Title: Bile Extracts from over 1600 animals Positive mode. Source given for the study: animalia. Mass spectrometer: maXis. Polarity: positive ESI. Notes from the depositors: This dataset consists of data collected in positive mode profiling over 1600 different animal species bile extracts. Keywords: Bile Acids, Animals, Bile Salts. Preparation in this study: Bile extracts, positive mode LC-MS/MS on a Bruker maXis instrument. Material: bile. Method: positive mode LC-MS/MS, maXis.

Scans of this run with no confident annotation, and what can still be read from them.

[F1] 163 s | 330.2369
strong (>30%): 136.077 173.127 [C8H17N2O2+] 185.164 [C10H21N2O+] 215.141
medium (5-30%): 110.068 120.080 [C8H10N+] 128.097 129.092 171.150 183.053 185.047 199.104 217.148 231.168 [C11H23N2O3+ (loss of C5H9NO)]
What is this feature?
Ion C16H32N3O4+, likely [M+H]+ of C16H31N3O4; structure open. A better scan would help confirm this. Confidence 0.84.
Ranked candidates for C16H31N3O4 [M+H]+: Val-Val-Ile, CCC(C)C(NC(=O)C(NC(=O)C(N)C(C)C)C(C)C)C(=O)O: 29% | COC(=O)C(NC(=O)C(NC(=O)C(N)C(C)C)C(C)C)C(C)C: 8% | none of these: 63%

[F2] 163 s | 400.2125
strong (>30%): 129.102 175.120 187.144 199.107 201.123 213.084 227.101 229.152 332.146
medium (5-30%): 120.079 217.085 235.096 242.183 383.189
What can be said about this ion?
Small ions: 129.102 C6H13N2O+.

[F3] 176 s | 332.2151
strong (>30%): 173.128 [C8H17N2O2+]
medium (5-30%): 103.055 [C8H7+] 110.072 120.076 [C3H10N3O2+] 128.106 [C7H14NO+] 129.101 [C6H13N2O+] 132.106 158.060 [C10H8NO+] 158.101 174.126 [C12H16N+] 175.119 185.162 201.120 255.145
What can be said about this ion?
Best ion formula, uncertain: C15H30N3O5+. A better scan would help confirm this. Confidence 0.69.
Ranked candidates for C15H29N3O5 [M+H]+: Thr-Val-Ile, CCC(C)C(NC(=O)C(NC(=O)C(N)C(C)O)C(C)C)C(=O)O: 15% | Thr-Val-Leu, CC(C)CC(NC(=O)C(NC(=O)C(N)C(C)O)C(C)C)C(=O)O: 7% | Ser-Ile-Ile, CCC(C)C(NC(=O)C(NC(=O)C(N)CO)C(C)CC)C(=O)O: 3% | none of these: 75%

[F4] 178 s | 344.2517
strong (>30%): 185.164 [C10H21N2O+] 187.144 [C9H19N2O2+] 215.137 [C10H19N2O3+] 229.155 [C11H21N2O3+]
medium (5-30%): 129.105 199.106 [C9H15N2O3+] 199.178 [C11H23N2O+] 201.122 [C9H17N2O3+] 213.159 [C11H21N2O2+] 233.146 244.164 [C11H22N3O3+] 245.187 263.107 327.074
What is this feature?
Best ion formula, uncertain: C17H34N3O4+. A better scan would help confirm this. Confidence 0.64.
Ranked candidates for C17H33N3O4 [M+H]+: Leu-Val-Ile, CCC(C)C(NC(=O)C(NC(=O)C(N)CC(C)C)C(C)C)C(=O)O: 8% | Ile-Val-Ile, CCC(C)C(N)C(=O)NC(C(=O)NC(C(=O)O)C(C)CC)C(C)C: 6% | Ile-Val-Leu, CCC(C)C(N)C(=O)NC(C(=O)NC(CC(C)C)C(=O)O)C(C)C: 5% | Leu-Val-Leu, CC(C)CC(N)C(=O)NC(C(=O)NC(CC(C)C)C(=O)O)C(C)C: 4% | Val-Ile-Ile, CCC(C)C(NC(=O)C(NC(=O)C(N)C(C)C)C(C)CC)C(=O)O: 3% | none of these: 74%

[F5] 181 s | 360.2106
strong (>30%): 201.122 [C9H17N2O3+]
medium (5-30%): 141.101 [C7H13N2O+] 155.118 [C8H15N2O+] 156.100 [C8H14NO2+] 183.112 [C9H15N2O2+] 184.097 [C9H14NO3+] 202.126
weak (<5%): 110.069 129.099 132.100 [C6H14NO2+] 138.088 142.090 157.107 166.088
What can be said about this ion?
Tentatively Asp-Leu-Ile, CCC(C)C(NC(=O)C(CC(C)C)NC(=O)C(N)CC(=O)O)C(=O)O or a related isomer (C16H29N3O6, [M+H]+). Confidence 0.51.
Ranked candidates for C16H29N3O6 [M+H]+: Asp-Ile-Ile, CCC(C)C(NC(=O)C(NC(=O)C(N)CC(=O)O)C(C)CC)C(=O)O: 11% | Asp-Leu-Ile, CCC(C)C(NC(=O)C(CC(C)C)NC(=O)C(N)CC(=O)O)C(=O)O: 8% | Asp-Leu-Leu, CC(C)CC(NC(=O)C(CC(C)C)NC(=O)C(N)CC(=O)O)C(=O)O: 7% | Asp-Ile-Leu, CCC(C)C(NC(=O)C(N)CC(=O)O)C(=O)NC(CC(C)C)C(=O)O: 7% | none of these: 67%

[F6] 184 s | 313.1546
strong (>30%): 120.079 [C8H10N+]
medium (5-30%): 103.053 [C8H7+] 110.070 121.083
weak (<5%): 119.070 149.053 161.093 166.083 170.069 175.124 176.077 183.112 [C9H15N2O2+] 221.108 255.107
What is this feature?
[M+H]+ of C18H20N2O3; probably Phe-Phe, NC(Cc1ccccc1)C(=O)NC(Cc1ccccc1)C(=O)O or a near isomer. Confidence 0.80.
Ranked candidates for C18H20N2O3 [M+H]+: Phe-Phe, NC(Cc1ccccc1)C(=O)NC(Cc1ccccc1)C(=O)O: 80% | none of these: 20%

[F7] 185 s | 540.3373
strong (>30%): 183.149 [C10H19N2O+] 211.144 [C11H19N2O2+] 330.203 [C20H28NO3+] 427.254
medium (5-30%): 120.078 126.057 129.103 195.111 212.145 215.138 [C10H19N2O3+] 229.150 233.147 308.202 428.251
What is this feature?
Ion C26H46N5O7+, likely [M+H]+ of C26H45N5O7; structure open. Confidence 0.78.
Ranked candidates for C26H45N5O7 [M+H]+: CCC(C)C(N)C(=O)N1CCCC1C(=O)N1CCCC1C(=O)NC(CC(C)C)C(=O)NC(C(=O)O)C(C)O: 19% | CCC(C)C(N)C(=O)N1CCCC1C(=O)N1CCCC1C(=O)NC(C(=O)NC(C(=O)O)C(C)O)C(C)CC (in silico): 12% | none of these: 69%

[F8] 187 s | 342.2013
strong (>30%): 110.070 [C5H8N3+] 118.084 183.111 [C9H15N2O2+] 185.165 [C10H21N2O+] 197.122
medium (5-30%): 120.079 [C8H10N+] 129.102 [C6H13N2O+] 132.079 [C9H10N+] 132.100 [C6H14NO2+] 175.121 [C11H15N2+] 183.151 239.126 [C13H19O4+] 272.173 327.081
Which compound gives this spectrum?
Best ion formula, uncertain: C16H28N3O5+. Confidence 0.54.

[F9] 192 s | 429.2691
strong (>30%): 173.128 [C8H17N2O2+] 229.154 [C11H21N2O3+]
medium (5-30%): 110.070 [C5H8N3+] 114.067 120.080 [C8H10N+] 129.100 [C6H13N2O+] 134.070 [C7H8N3+] 136.076 [C8H10NO+] 141.064 [C6H9N2O2+] 159.076 [C6H11N2O3+] 187.069 [C7H11N2O4+] 201.124 215.136 230.159
Which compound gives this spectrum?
Best ion formula, uncertain: C20H37N4O6+. Confidence 0.83.

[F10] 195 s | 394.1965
strong (>30%): 120.079 [C8H10N+] 201.122 [C9H17N2O3+]
medium (5-30%): 136.077 141.104 155.116 156.100 166.084 [C9H12NO2+] 175.117 183.112 [C9H15N2O2+] 184.092 [C4H14N3O5+] 190.087 202.129 203.080 [C11H11N2O2+] 235.110 [C17H15O+]
What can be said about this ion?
Tentatively Leu-Phe-Asp, CC(C)CC(N)C(=O)NC(Cc1ccccc1)C(=O)NC(CC(=O)O)C(=O)O or a related isomer (C19H27N3O6, [M+H]+). Confidence 0.52.

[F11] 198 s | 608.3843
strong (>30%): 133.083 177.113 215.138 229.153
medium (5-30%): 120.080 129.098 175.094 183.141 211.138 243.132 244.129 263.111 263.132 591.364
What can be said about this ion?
The ion is C26H58NO14+. A better scan would help confirm this. Some main peaks are unassigned, so the spectrum may be mixed.

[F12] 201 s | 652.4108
strong (>30%): 133.085 [C6H13O3+ (piece *CCOCCOCCO)] 177.110 [C8H17O4+ (piece *CCOCCOCCOCCO)] 427.250
medium (5-30%): 175.096 [C8H15O4+] 211.141 212.102 215.136 221.138 [C10H21O5+ (piece *CCOCCOCCOCCOCCO)] 229.157 [C16H21O+] 263.103 263.139 330.198 635.383 [C28H59O15+ (loss of NH3)] 652.416 [C28H62NO15+ (precursor)]
What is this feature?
[M+NH4]+ of C28H58O15, probably HO-PEG14-OH, OCCOCCOCCOCCOCCOCCOCCOCCOCCOCCOCCOCCOCCOCCO. Confidence 0.85.
Ranked candidates for C28H58O15 [M+NH4]+: HO-PEG14-OH, OCCOCCOCCOCCOCCOCCOCCOCCOCCOCCOCCOCCOCCOCCO: 85% | none of these: 15%

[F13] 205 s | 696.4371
strong (>30%): 133.085 [C6H13O3+] 177.113 263.139
medium (5-30%): 120.080 155.079 166.051 221.139 229.155 249.117 264.140 309.185 [C21H25O2+] 320.162 [C21H22NO2+] 467.199 679.420
Best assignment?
The ion is C30H66NO16+. A better scan would help confirm this. Confidence 0.91.

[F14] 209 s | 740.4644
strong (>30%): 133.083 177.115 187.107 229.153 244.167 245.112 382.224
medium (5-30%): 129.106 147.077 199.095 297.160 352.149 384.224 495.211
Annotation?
Best ion formula, uncertain: C32H70NO17+. A better scan would help confirm this.

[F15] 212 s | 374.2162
strong (>30%): 119.085 [C9H11+] 120.080 123.076 133.099 [C10H13+] 151.072 199.148 [C15H19+] 201.162 [C15H21+] 217.155 227.141 [C16H19O+] 245.150 246.158 247.163 263.161 [C16H23O3+] 292.190 [C17H26NO3+ (loss of CH6O4)]
What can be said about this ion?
Best ion formula, uncertain: C18H32NO7+. The call may need more than this one scan. Confidence 0.55.

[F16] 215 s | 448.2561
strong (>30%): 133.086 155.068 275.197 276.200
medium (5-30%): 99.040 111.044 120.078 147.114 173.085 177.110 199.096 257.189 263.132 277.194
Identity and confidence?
Unknown.

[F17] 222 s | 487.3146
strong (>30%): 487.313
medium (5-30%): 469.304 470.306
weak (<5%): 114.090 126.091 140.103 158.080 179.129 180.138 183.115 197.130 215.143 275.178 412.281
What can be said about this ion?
Mass differences fit H2O to 469.304.

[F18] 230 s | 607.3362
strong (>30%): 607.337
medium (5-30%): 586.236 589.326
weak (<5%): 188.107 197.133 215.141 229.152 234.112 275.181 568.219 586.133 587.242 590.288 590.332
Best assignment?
Mass differences fit H2O to 589.326.

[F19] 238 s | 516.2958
strong (>30%): 126.021 [C2H8NO3S+] 199.146 [C15H19+] 208.063 [C7H14NO4S+] 227.142 [C16H19O+] 317.224 [C24H29+] 335.235 [C24H31O+] 336.237 337.250 [C24H33O+] 353.246 [C24H33O2+] 462.264 [C26H40NO4S+ (loss of 3 H2O)]
medium (5-30%): 159.117 [C12H15+] 209.131 [C16H17+] 253.159 460.250
Identity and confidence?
[M+H]+ of C26H45NO7S; probably Taurocholic acid, CC(CCC(=O)NCCS(=O)(=O)O)C1CCC2C3C(O)CC4CC(O)CCC4(C)C3CC(O)C12C or a near isomer. Class: Steroids and steroid derivatives. Confidence 0.82.
Ranked candidates for C26H45NO7S [M+H]+: Taurocholic acid, CC(CCC(=O)NCCS(=O)(=O)O)C1CCC2C3C(O)CC4CC(O)CCC4(C)C3CC(O)C12C: 6% | CC(CCC(=O)NCCS(=O)(=O)O)C1CCC2C3(O)CCC4CC(O)CCC4(C)C3CC(O)C12C: 6% | CC(CCC(=O)O)C1CCC2C3C(O)CC4CC(O)CC(S(=O)(=O)CCN)C4(C)C3CC(O)C12C: 6% | none of these: 82%

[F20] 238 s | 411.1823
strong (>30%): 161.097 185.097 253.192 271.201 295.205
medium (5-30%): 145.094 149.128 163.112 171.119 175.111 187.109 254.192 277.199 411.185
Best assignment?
Best ion formula, uncertain: C21H31O6S+.

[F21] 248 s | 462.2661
strong (>30%): 126.021 [C2H8NO3S+] 185.131 [C14H17+] 199.149 208.062 [C7H14NO4S+] 209.132 [C16H17+] 213.164 [C16H21+] 227.142 [C16H19O+] 227.176 319.241 337.250 [C24H33O+] 462.268 [C26H40NO4S+ (precursor)]
medium (5-30%): 145.099 157.101 [C12H13+] 225.165 [C14H25S+]
Identity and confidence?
Best ion formula, uncertain: C26H40NO4S+. Confidence 0.64.

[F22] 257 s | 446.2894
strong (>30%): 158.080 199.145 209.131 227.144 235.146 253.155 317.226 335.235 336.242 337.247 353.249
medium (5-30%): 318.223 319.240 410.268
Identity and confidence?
Tentatively 7-oxo-glycodeoxycholate, CC(CCC(=O)NCC(=O)O)C1CCC2C3C(=O)CC4CC(O)CCC4(C)C3CC(O)C12C (C26H41NO6, [M+H-H2O]+).

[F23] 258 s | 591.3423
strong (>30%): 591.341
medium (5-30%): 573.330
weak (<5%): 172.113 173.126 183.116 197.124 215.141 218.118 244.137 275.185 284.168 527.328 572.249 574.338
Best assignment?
Mass differences fit H2O to 573.330.

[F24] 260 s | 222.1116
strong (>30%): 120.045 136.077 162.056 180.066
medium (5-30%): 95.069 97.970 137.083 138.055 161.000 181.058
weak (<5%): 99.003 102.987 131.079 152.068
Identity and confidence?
Ion C12H16NO3+, likely [M+H]+ of C12H15NO3; structure open.

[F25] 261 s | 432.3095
strong (>30%): 133.098 135.117 [C10H15+] 145.098 147.114 149.130 159.114 161.129 175.145 201.162 [C15H21+] 213.162 [C16H21+] 215.179 [C16H23+] 239.177 [C18H23+] 321.257 [C24H33+] 339.266 [C24H35O+ (loss of C2H7NO3)]
What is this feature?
[M+H-H2O]+ of C26H43NO5; probably Glycoursodeoxycholic acid, CC(CCC(=O)NCC(=O)O)C1CCC2C3C(O)CC4CC(O)CCC4(C)C3CCC12C or a near isomer. Confidence 0.84.
Ranked candidates: Glycoursodeoxycholic acid, CC(CCC(=O)NCC(=O)O)C1CCC2C3C(O)CC4CC(O)CCC4(C)C3CCC12C as [M+H-H2O]+: 18% | CC(CCC(=O)NCC(=O)O)C1CCC2C3CC=C4CC(O)CCC4(C)C3CCC12C as [M+H]+: 6% | Glycohyodeoxycholic acid, CC(CCC(=O)NCC(=O)O)C1CCC2C3CC(O)C4CC(O)CCC4(C)C3CCC12C as [M+H-H2O]+: 4% | none of these: 72%

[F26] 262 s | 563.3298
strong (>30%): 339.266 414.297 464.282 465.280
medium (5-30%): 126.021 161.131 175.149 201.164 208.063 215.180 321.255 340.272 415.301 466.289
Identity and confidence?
Small ions: 161.131 C12H17+.

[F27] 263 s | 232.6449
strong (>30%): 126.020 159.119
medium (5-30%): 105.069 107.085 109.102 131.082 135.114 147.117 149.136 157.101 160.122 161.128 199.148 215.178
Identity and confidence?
Unknown.

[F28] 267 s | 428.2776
strong (>30%): 145.101 [C11H13+] 157.101 [C12H13+] 158.080 [C7H12NO3+] 159.114 183.115 [C14H15+] 185.130 [C14H17+] 197.133 199.147 [C15H19+] 209.132 [C16H17+] 211.148 [C16H19+] 227.143 [C16H19O+] 237.166 317.224 [C24H29+] 335.235 [C24H31O+ (loss of C2H7NO3)]
Which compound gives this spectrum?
Ion C26H38NO4+, likely [M+H-2H2O]+ of C26H41NO6; structure open. Confidence 0.85.

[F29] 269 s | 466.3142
strong (>30%): 199.147 [C15H19+] 209.131 [C16H17+] 227.142 [C16H19O+] 235.146 [C18H19+] 253.157 [C18H21O+] 317.225 [C24H29+] 335.234 [C24H31O+] 336.239 337.249 [C24H33O+]
medium (5-30%): 158.080 [C7H12NO3+] 183.115 [C14H15+] 211.146 [C16H19+] 353.247 [C24H33O2+] 410.267
What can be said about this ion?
Tentatively glycocholic acid, CC(CCC(=O)NCC(=O)O)C1CCC2C3C(O)CC4CC(O)CCC4(C)C3CC(O)C12C or a related isomer (C26H43NO6, [M+H]+). Class: Steroids and steroid derivatives. Confidence 0.68.
Ranked candidates for C26H43NO6 [M+H]+: glycohyocholic acid, CC(CCC(=O)NCC(=O)O)C1CCC2C3C(O)C(O)C4CC(O)CCC4(C)C3CCC12C: 18% | glycocholic acid, CC(CCC(=O)NCC(=O)O)C1CCC2C3C(O)CC4CC(O)CCC4(C)C3CC(O)C12C: 5% | CC(CCC(=O)O)C1CCC2C3C(O)CC4CC(O)CC(C(=O)CN)C4(C)C3CC(O)C12C: 4% | none of these: 73%
